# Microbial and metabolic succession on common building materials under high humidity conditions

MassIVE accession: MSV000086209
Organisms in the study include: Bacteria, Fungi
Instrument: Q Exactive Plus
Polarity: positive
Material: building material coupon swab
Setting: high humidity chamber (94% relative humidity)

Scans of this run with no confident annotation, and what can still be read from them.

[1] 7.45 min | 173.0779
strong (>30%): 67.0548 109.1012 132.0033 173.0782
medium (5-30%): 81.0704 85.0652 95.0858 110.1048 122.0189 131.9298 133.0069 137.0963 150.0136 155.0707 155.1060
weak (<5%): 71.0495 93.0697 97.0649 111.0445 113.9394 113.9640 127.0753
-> The ion is C6H14NaO4+. This ion alone may not settle the call.

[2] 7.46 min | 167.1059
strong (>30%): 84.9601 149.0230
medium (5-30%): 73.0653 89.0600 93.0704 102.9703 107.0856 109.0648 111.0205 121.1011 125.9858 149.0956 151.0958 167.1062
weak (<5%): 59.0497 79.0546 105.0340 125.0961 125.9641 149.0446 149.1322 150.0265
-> Likely formula C10H14O2 ([M+H]+, ion C10H15O2+). Much of the strong signal is not assigned to this ion.

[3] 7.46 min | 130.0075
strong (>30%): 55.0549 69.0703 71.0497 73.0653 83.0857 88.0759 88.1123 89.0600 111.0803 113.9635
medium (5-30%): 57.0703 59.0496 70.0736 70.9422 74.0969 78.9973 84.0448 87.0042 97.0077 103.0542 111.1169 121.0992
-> No confident formula. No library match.

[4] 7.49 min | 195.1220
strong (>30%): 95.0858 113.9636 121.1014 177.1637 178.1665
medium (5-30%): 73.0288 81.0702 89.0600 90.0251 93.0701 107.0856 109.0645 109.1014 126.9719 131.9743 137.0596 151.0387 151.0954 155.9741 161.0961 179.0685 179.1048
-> Ion formula probably C8H19O5+. Much of the strong signal is not assigned to this ion.

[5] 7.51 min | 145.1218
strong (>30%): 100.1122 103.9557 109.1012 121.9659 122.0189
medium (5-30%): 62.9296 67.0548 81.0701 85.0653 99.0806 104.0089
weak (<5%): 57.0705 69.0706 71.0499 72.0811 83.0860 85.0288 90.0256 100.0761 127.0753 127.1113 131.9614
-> Likely formula C8H16O2 ([M+H]+, ion C8H17O2+). Much of the strong signal is not assigned to this ion.

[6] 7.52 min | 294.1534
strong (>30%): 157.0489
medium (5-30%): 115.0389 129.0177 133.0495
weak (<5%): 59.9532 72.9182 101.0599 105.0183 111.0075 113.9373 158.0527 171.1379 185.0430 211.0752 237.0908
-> Likely Triethyl citrate, CCOC(=O)CC(O)(CC(=O)OCC)C(=O)OCC (C12H20O7, [M+NH4]+). Likely class: Carboxylic acids and derivatives. Confidence 0.88.
Possible structures for C12H20O7 [M+NH4]+ (probability): 88% Triethyl citrate, CCOC(=O)CC(O)(CC(=O)OCC)C(=O)OCC | 12% none of these
Fragment ions: m/z 157.0489 C7H9O4+ | m/z 133.0495 C5H9O4+ | m/z 129.0177 C5H5O4+ | m/z 115.0389 C5H7O3+

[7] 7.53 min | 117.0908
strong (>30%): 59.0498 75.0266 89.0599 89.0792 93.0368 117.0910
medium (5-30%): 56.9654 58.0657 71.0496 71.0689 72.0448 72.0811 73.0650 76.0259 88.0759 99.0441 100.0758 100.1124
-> The ion is C6H13O2+. Much of the strong signal is not assigned to this ion.

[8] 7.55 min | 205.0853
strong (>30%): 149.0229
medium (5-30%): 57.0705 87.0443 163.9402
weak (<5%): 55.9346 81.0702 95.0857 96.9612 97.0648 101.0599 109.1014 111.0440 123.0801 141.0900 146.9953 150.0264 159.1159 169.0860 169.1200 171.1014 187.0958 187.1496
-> [M+H-H2O]+ of C12H14O4; best candidate, uncertain: Monobutyl phthalate, CCCCOC(=O)c1ccccc1C(=O)O. Confidence 0.64.
Possible structures for C12H14O4 [M+H-H2O]+ (probability): 64% Monobutyl phthalate, CCCCOC(=O)c1ccccc1C(=O)O | 36% none of these
Fragment ions: m/z 149.0229 C8H5O3+ loss of C4H8 | m/z 101.0599 C5H9O2+ | m/z 87.0443 C4H7O2+ | m/z 57.0705 C4H9+

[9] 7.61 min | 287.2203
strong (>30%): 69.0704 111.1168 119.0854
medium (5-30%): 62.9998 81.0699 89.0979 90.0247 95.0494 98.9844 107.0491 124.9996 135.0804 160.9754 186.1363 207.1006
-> Likely 2,2,4-Trimethyl-1,3-pentadienol diisobutyrate, CC(C)C(=O)OCC(C)(C)C(OC(=O)C(C)C)C(C)C (C16H30O4, [M+H]+). Confidence 0.79.
Possible structures for C16H30O4 [M+H]+ (probability): 79% 2,2,4-Trimethyl-1,3-pentadienol diisobutyrate, CC(C)C(=O)OCC(C)(C)C(OC(=O)C(C)C)C(C)C | 21% none of these
Fragment ions: m/z 135.0804 C9H11O+ | m/z 119.0854 C9H11+ | m/z 111.1168 C8H15+ | m/z 107.0491 C7H7O+ | m/z 95.0494 C6H7O+ | m/z 81.0699 C6H9+ | m/z 69.0704 C5H9+

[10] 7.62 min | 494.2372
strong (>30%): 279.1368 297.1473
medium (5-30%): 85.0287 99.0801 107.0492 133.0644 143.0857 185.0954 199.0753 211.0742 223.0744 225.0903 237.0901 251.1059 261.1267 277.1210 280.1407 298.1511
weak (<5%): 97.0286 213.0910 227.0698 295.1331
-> Likely formula C25H32O9 ([M+NH4]+, ion C25H36NO9+). Confidence 0.99.
Fragment ions: m/z 297.1473 C19H21O3+ | m/z 261.1267 C19H17O+ | m/z 251.1059 C17H15O2+ | m/z 237.0901 C16H13O2+ | m/z 227.0698 C14H11O3+ | m/z 225.0903 C15H13O2+ | m/z 223.0744 C15H11O2+ | m/z 213.0910 C14H13O2+ | m/z 211.0742 C14H11O2+ | m/z 199.0753 C13H11O2+ | m/z 185.0954 C13H13O+ | m/z 143.0857 C11H11+ | m/z 133.0644 C9H9O+ | m/z 107.0492 C7H7O+ | m/z 99.0801 C6H11O+ | m/z 97.0286 C5H5O2+ | m/z 85.0287 C4H5O2+

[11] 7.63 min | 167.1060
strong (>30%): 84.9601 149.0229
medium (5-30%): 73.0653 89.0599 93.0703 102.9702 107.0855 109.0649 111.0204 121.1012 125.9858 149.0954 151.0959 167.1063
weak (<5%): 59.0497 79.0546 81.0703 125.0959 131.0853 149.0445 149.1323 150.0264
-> Likely formula C10H14O2 ([M+H]+, ion C10H15O2+). Much of the strong signal is not assigned to this ion.

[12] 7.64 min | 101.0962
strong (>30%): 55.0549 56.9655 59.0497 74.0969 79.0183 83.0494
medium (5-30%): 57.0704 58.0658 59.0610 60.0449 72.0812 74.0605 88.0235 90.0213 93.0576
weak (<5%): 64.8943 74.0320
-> Ion formula probably C6H13O+. This scan alone may not settle the call.

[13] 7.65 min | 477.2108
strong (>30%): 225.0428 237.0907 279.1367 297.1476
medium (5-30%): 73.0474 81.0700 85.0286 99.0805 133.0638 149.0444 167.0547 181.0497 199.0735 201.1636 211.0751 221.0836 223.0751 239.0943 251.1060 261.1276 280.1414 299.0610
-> Ion formula probably C25H33O9+. Confidence 0.51.
Possible structures for C25H32O9 [M+H]+ (probability): 14% OCC1OC(OC2CCc3ccc(O)c(c3)-c3cc(ccc3O)CCC(O)C2)C(O)C(O)C1O | 86% none of these
Fragment ions: m/z 297.1476 C19H21O3+ | m/z 279.1367 C19H19O2+ | m/z 261.1276 C19H17O+ | m/z 251.1060 C17H15O2+ | m/z 237.0907 C16H13O2+ | m/z 223.0751 C15H11O2+ | m/z 211.0751 C14H11O2+ | m/z 201.1636 C15H21+ | m/z 181.0497 C9H9O4+ | m/z 167.0547 C5H11O6+ | m/z 149.0444 C5H9O5+ | m/z 133.0638 C9H9O+ | m/z 99.0805 C6H11O+ | m/z 85.0286 C4H5O2+ | m/z 81.0700 C6H9+

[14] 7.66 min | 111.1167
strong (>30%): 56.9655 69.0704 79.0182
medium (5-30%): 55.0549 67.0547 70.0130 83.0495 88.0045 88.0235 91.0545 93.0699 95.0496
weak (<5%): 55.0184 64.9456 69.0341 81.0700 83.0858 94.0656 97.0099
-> The ion is C8H15+. This scan alone may not settle the call.

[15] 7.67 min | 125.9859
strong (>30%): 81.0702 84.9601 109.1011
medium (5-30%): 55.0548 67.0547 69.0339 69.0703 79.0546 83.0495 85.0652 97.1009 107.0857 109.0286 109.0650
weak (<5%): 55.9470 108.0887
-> Likely calcium adduct ion: CaC3H4NO2+. This scan alone may not settle the call. Confidence 0.77.

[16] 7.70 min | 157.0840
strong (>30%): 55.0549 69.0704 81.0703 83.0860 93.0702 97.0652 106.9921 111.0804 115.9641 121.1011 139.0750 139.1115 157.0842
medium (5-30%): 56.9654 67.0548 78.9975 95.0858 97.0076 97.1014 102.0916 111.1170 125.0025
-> Neutral losses: H2O to 139.0750. Fragments with one fitting formula: 111.0804 C7H11O+. No confident formula. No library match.

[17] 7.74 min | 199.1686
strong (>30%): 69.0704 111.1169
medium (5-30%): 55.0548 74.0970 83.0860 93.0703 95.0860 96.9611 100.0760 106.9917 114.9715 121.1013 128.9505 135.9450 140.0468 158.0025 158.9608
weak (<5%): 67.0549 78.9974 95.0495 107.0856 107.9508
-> Ion formula probably C12H23O2+. This scan alone may not settle the call. Confidence 0.89.
Fragment ions: m/z 121.1013 C9H13+ loss of C3H10O2 | m/z 111.1169 C8H15+ loss of C4H8O2 | m/z 95.0860 C7H11+ | m/z 95.0495 C6H7O+ | m/z 93.0703 C7H9+ | m/z 83.0860 C6H11+ | m/z 69.0704 C5H9+ | m/z 55.0548 C4H7+

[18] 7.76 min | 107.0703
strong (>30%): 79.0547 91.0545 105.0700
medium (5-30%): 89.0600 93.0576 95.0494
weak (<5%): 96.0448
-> The ion is C4H11O3+. This scan alone may not settle the call.

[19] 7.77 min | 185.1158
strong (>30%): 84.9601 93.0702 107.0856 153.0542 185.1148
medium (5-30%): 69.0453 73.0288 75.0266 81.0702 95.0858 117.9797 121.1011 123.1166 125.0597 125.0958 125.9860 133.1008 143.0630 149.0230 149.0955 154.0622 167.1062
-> The ion is C10H17O3+. This scan alone may not settle the call.

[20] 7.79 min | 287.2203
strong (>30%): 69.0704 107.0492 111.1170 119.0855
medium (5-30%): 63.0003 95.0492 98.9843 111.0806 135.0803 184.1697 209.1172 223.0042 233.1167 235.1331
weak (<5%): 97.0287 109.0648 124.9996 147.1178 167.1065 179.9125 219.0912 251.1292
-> Likely 2,2,4-Trimethyl-1,3-pentadienol diisobutyrate, CC(C)C(=O)OCC(C)(C)C(OC(=O)C(C)C)C(C)C (C16H30O4, [M+H]+). Confidence 0.78.
Possible structures for C16H30O4 [M+H]+ (probability): 78% 2,2,4-Trimethyl-1,3-pentadienol diisobutyrate, CC(C)C(=O)OCC(C)(C)C(OC(=O)C(C)C)C(C)C | 22% none of these
Fragment ions: m/z 135.0803 C9H11O+ | m/z 119.0855 C9H11+ | m/z 111.1170 C8H15+ | m/z 111.0806 C7H11O+ | m/z 107.0492 C7H7O+ | m/z 95.0492 C6H7O+ | m/z 69.0704 C5H9+

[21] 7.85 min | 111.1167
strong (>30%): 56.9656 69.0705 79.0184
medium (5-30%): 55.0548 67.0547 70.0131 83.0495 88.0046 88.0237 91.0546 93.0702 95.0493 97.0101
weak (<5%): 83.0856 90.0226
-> The ion is C8H15+. This scan alone may not settle the call.

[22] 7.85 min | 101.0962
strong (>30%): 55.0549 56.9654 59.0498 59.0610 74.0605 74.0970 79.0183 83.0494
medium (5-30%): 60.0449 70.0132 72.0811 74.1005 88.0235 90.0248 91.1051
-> Ion formula probably C6H13O+. This scan alone may not settle the call. Much of the strong signal is not assigned to this ion.
